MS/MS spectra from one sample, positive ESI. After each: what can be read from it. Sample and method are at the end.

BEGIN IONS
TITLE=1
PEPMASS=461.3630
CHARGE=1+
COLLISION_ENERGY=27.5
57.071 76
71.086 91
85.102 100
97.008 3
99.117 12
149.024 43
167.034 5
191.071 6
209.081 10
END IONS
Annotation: [M+H]+ of C29H48O4; a weak lead is CC(C)CCCCCCCCOC(=O)c1ccccc1C(=O)OCCCCCCCC(C)C or something close to it. Estimated probability 0.51. RT = 7.7 min.
Chance of each structure for C29H48O4 [M+H]+: CC(C)CCCCCCCCOC(=O)c1ccccc1C(=O)OCCCCCCCC(C)C (16%) | 1-O-decyl 2-O-undecyl benzene-1,2-dicarboxylate, CCCCCCCCCCCOC(=O)c1ccccc1C(=O)OCCCCCCCCCC (8%) | CC(C)CCCCCCCCCCOC(=O)c1ccccc1C(=O)OCCCCCC(C)C (5%) | 1-O-decyl 2-O-(9-methyldecyl) benzene-1,2-dicarboxylate, CCCCCCCCCCOC(=O)c1ccccc1C(=O)OCCCCCCCCC(C)C (4%) | 2-O-(8-methylnonyl) 1-O-undecyl benzene-1,2-dicarboxylate, CCCCCCCCCCCOC(=O)c1ccccc1C(=O)OCCCCCCCC(C)C (3%) | other (64%)
Fragment ions: m/z 209.081 C11H13O4+ | m/z 191.071 C11H11O3+ | m/z 167.034 C8H7O4+ | m/z 149.024 C8H5O3+ | m/z 99.117 C7H15+ | m/z 85.102 C6H13+ | m/z 71.086 C5H11+ | m/z 57.071 C4H9+

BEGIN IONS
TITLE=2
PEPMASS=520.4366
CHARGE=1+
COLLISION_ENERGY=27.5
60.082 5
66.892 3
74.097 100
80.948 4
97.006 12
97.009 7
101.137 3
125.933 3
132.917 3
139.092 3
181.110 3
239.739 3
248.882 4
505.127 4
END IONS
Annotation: By mass alone: 74.097 C4H12N+. Ranked ion formulas (unconfirmed): C32H58NO4+, score 0.36. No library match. RT = 7.7 min

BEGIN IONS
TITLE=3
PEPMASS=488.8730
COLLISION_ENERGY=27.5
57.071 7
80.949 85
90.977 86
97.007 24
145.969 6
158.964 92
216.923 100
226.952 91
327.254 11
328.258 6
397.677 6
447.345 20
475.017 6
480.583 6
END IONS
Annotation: Reads as inorganic or metal-containing ion. Estimated probability 0.80. RT = 7.6 min

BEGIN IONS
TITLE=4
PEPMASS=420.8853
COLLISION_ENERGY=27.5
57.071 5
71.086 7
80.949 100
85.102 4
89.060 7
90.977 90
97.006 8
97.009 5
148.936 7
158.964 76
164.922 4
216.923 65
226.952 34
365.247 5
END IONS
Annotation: Reads as inorganic or metal-containing ion. Estimated probability 0.80. RT = 7.5 min

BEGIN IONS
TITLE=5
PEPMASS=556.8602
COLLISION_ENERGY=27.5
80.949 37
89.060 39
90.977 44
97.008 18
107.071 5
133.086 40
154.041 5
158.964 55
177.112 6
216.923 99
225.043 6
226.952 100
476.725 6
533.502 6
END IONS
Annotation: Reads as inorganic or metal-containing ion. Estimated probability 0.80. RT = 7.5 min

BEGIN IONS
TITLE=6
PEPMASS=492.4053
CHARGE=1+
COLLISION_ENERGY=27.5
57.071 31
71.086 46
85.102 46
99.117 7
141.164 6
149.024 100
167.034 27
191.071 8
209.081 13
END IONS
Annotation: Ion C30H54NO4+, likely [M+NH4]+ of C30H50O4; structure open. Estimated probability 0.72. RT = 7.6 min.
Fragment ions: m/z 209.081 C11H13O4+ | m/z 191.071 C11H11O3+ | m/z 167.034 C8H7O4+ | m/z 149.024 C8H5O3+ | m/z 141.164 C10H21+ | m/z 99.117 C7H15+ | m/z 85.102 C6H13+ | m/z 71.086 C5H11+ | m/z 57.071 C4H9+

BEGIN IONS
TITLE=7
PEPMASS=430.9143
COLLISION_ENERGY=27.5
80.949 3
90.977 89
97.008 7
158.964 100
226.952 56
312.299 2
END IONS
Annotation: Likely salt cluster ion: C6H6O12Na7+. Estimated probability 0.84. RT = 7.5 min

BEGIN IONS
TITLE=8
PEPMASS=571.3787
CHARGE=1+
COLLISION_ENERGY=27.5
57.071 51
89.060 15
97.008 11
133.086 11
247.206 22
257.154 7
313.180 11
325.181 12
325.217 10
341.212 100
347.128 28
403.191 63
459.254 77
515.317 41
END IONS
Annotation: Neutral losses: C4H8 to 515.317. By mass alone: 133.086 C6H13O3+, 89.060 C4H9O2+. Possible markers: 89.060 (polyethylene glycol unit). Formula: undetermined. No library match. RT = 7.4 min

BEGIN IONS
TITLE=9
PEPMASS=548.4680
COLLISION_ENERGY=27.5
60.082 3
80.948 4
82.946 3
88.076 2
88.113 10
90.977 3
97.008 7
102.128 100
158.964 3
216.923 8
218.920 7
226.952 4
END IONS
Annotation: By mass alone: 102.128 C6H16N+, 88.113 C5H14N+. Ranked ion formulas (unconfirmed): C34H62NO4+, score 0.80. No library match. RT = 7.7 min

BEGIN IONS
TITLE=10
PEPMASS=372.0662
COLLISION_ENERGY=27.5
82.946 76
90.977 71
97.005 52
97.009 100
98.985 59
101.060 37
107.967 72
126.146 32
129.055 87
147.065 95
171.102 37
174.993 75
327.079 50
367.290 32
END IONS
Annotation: By mass alone: 171.102 C9H15O3+, 129.055 C6H9O3+, 101.060 C5H9O2+. Formula: undetermined. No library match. RT = 7.7 min

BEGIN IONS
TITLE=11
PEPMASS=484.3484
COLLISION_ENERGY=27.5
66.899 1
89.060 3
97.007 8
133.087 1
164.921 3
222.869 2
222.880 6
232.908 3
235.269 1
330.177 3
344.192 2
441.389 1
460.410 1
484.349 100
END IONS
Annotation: Ion formula probably C29H48NaO4+. The selected precursor is its M+1 isotope peak. RT = 7.7 min

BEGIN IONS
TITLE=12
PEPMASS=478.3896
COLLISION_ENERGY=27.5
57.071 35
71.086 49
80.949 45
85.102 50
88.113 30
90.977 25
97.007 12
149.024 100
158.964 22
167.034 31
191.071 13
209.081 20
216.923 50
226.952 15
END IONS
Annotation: Ion formula probably C29H52NO4+. Estimated probability 0.72. RT = 7.6 min.
Fragment ions: m/z 209.081 C11H13O4+ | m/z 191.071 C11H11O3+ | m/z 167.034 C8H7O4+ | m/z 149.024 C8H5O3+ | m/z 85.102 C6H13+ | m/z 71.086 C5H11+ | m/z 57.071 C4H9+

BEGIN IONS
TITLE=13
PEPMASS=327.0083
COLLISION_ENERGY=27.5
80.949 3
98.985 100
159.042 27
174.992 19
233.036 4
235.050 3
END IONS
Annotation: Ion formula probably C9H19Cl3O4P+. RT = 7.6 min

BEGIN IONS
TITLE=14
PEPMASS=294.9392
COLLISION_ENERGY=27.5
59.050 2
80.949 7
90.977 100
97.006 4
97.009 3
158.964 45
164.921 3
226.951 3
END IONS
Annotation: Reads as inorganic or metal-containing ion. Estimated probability 0.80. RT = 7.7 min

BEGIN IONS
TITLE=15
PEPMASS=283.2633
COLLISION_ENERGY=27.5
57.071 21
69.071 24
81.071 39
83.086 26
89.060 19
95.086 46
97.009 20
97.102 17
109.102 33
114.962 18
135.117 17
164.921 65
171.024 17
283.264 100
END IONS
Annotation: Ion C18H35O2+, likely [M+H]+ of C18H34O2; structure open. Estimated probability 0.90. RT = 7.5 min.
Fragment ions: m/z 283.264 precursor | m/z 135.117 C10H15+ | m/z 109.102 C8H13+ | m/z 97.102 C7H13+ | m/z 95.086 C7H11+ | m/z 83.086 C6H11+ | m/z 81.071 C6H9+ | m/z 69.071 C5H9+ | m/z 57.071 C4H9+

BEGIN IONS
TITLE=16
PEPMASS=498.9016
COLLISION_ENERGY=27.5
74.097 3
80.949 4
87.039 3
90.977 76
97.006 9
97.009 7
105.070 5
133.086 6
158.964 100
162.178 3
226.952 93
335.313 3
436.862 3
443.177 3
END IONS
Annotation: Likely salt cluster ion: C7H3O10F6Na6+. Estimated probability 0.96. The spectrum may be mixed. RT = 7.7 min

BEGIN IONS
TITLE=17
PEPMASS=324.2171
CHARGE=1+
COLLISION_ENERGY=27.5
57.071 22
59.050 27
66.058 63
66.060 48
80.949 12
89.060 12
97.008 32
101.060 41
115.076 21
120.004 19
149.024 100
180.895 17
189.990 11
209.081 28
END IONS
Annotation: Ion formula probably C18H30NO4+. Estimated probability 0.84. RT = 7.6 min.
Chance of each structure for C18H26O4 [M+NH4]+: 4-O-heptyl 1-O-propyl benzene-1,4-dicarboxylate, CCCCCCCOC(=O)c1ccc(C(=O)OCCC)cc1 (7%) | CCCOC(=O)c1ccccc1C(=O)OC(C(C)C)C(C)C (4%) | other (89%)
Fragment ions: m/z 209.081 C11H13O4+ | m/z 149.024 C8H5O3+ | m/z 115.076 C6H11O2+ | m/z 101.060 C5H9O2+ | m/z 59.050 C3H7O+ | m/z 57.071 C4H9+

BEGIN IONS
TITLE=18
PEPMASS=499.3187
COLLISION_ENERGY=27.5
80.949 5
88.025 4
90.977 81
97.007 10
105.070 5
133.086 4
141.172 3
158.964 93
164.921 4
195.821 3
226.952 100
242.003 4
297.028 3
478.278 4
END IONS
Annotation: Ion formula probably C29H48KO4+. Another ion of the same compound would help confirm this. Much of the strong signal is not assigned to this ion. The spectrum may be mixed. RT = 7.6 min

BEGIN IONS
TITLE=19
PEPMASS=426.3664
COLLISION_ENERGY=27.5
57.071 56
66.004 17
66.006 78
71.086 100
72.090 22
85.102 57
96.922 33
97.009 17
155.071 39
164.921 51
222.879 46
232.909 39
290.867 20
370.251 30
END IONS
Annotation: The ion is C26H49O4+. The selected precursor is its M+1 isotope peak. RT = 7.6 min

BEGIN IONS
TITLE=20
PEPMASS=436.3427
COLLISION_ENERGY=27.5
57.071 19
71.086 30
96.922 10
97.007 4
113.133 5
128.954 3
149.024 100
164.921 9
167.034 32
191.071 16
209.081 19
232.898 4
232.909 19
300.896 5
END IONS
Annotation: [M+NH4]+ of C26H42O4; a weak lead is Diisononyl phthalate, CC(C)CCCCCCOC(=O)c1ccccc1C(=O)OCCCCCCC(C)C or something close to it. Estimated probability 0.68. RT = 7.7 min.
Chance of each structure for C26H42O4 [M+NH4]+: Diisononyl phthalate, CC(C)CCCCCCOC(=O)c1ccccc1C(=O)OCCCCCCC(C)C (27%) | 3-O-pentadecyl 1-O-propyl benzene-1,3-dicarboxylate, CCCCCCCCCCCCCCCOC(=O)c1cccc(C(=O)OCCC)c1 (3%) | Dinonyl phthalate, CCCCCCCCCOC(=O)c1ccccc1C(=O)OCCCCCCCCC (3%) | Octyl decyl phthalate, CCCCCCCCCCOC(=O)c1ccccc1C(=O)OCCCCCCCC (3%) | other (64%)
Fragment ions: m/z 209.081 C11H13O4+ | m/z 191.071 C11H11O3+ | m/z 167.034 C8H7O4+ | m/z 149.024 C8H5O3+ | m/z 113.133 C8H17+ | m/z 71.086 C5H11+ | m/z 57.071 C4H9+

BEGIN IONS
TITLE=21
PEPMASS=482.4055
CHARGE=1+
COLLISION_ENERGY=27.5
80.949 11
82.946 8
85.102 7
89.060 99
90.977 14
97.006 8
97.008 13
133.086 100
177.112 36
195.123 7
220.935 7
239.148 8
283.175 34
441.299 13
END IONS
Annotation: Ion C25H56NO7+, likely [M+NH4]+ of C25H52O7; structure open. Estimated probability 0.87. RT = 7.5 min.
Chance of each structure for C25H52O7 [M+NH4]+: CCCCCCCCCCCCCOCCOCCOCCOCCOCCOCCO (27%) | CCCCCCCCCCCC(C)OCCOCCOCCOCCOCCOCCO (in silico) (8%) | other (65%)
Fragment ions: m/z 283.175 C12H27O7+ | m/z 195.123 C8H19O5+ | m/z 85.102 C6H13+

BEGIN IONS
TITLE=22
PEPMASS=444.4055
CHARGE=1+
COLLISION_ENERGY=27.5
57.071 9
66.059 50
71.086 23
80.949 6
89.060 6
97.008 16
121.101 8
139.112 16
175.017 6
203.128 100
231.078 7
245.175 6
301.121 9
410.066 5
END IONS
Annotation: Ion formula probably C26H54NO4+. Estimated probability 0.82. RT = 7.6 min.
Chance of each structure for C26H50O4 [M+NH4]+: Dioctyl sebacate, CCCCCCCCOC(=O)CCCCCCCCC(=O)OCCCCCCCC (22%) | 10-hexadecoxy-10-oxodecanoic acid, CCCCCCCCCCCCCCCCOC(=O)CCCCCCCCC(=O)O (13%) | CCCCCCCCCCCCCCCC(=O)OC(CCCCCC)CC(=O)OC (in silico) (3%) | bis (2ethylhexyl) sebacate, CCCCC(CC)COC(=O)CCCCCCCCC(=O)OCC(CC)CCCC (3%) | other (59%)
Fragment ions: m/z 245.175 C13H25O4+ | m/z 203.128 C10H19O4+ | m/z 139.112 C9H15O+ | m/z 121.101 C9H13+ | m/z 71.086 C5H11+ | m/z 57.071 C4H9+

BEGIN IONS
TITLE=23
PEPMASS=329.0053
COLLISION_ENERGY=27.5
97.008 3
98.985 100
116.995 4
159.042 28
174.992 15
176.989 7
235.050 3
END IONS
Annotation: Ion formula probably C9H19Cl3O4P+. The selected precursor is its M+2 isotope peak. RT = 7.6 min

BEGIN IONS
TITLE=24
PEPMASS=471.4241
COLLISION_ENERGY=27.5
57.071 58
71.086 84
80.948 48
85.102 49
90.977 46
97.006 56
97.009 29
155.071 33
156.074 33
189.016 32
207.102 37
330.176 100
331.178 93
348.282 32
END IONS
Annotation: Ion formula probably C28H56NO4+. The selected precursor is its M+1 isotope peak. The spectrum may be mixed. RT = 7.7 min

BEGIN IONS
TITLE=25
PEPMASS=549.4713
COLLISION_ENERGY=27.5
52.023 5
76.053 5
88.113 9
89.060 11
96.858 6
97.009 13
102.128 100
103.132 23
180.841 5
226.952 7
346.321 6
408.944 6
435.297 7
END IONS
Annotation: By mass alone: 102.128 C6H16N+, 89.060 C4H9O2+, 88.113 C5H14N+. Formula: undetermined. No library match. RT = 7.7 min

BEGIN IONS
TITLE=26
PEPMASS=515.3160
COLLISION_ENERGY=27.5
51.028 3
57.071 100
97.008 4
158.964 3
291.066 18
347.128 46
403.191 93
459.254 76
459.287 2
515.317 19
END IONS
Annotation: Ion formula probably C34H43O4+. Estimated probability 0.57. RT = 7.4 min.
Fragment ions: m/z 515.317 precursor | m/z 459.254 C30H35O4+ loss of C4H8 | m/z 403.191 C26H27O4+ | m/z 347.128 C22H19O4+ | m/z 291.066 C18H11O4+ | m/z 57.071 C4H9+

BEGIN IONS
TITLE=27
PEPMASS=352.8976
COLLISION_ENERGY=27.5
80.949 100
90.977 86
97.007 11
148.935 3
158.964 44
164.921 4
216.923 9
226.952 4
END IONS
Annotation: Reads as inorganic or metal-containing ion. Estimated probability 0.80. RT = 7.5 min

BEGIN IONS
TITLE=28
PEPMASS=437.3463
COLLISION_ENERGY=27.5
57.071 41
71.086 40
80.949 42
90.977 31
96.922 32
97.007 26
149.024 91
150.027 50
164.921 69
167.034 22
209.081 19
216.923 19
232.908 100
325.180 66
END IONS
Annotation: The ion is C26H46NO4+. The selected precursor is its M+1 isotope peak. RT = 7.7 min

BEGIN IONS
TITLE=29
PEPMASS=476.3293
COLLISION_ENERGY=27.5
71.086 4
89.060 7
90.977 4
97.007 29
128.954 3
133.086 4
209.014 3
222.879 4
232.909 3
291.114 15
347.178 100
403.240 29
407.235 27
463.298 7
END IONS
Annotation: Ion formula probably C28H47NO3P+. Class: Benzene and substituted derivatives. Estimated probability 0.73. RT = 7.7 min.
Fragment ions: m/z 403.240 C24H36O3P+ loss of C4H11N | m/z 347.178 C20H28O3P+ | m/z 71.086 C5H11+

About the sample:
Sample origin: Homo sapiens
Instrument: Thermo Q Exactive Orbitrap
Study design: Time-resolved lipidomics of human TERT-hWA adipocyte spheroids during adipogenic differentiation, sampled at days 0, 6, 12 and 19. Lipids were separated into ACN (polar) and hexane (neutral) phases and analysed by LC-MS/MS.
Material: Adipocyte spheroids
Treatment: adipogenic differentiation cocktail
Strain: TERT-hWA
Time: day 6
Extract: hexane phase
Method: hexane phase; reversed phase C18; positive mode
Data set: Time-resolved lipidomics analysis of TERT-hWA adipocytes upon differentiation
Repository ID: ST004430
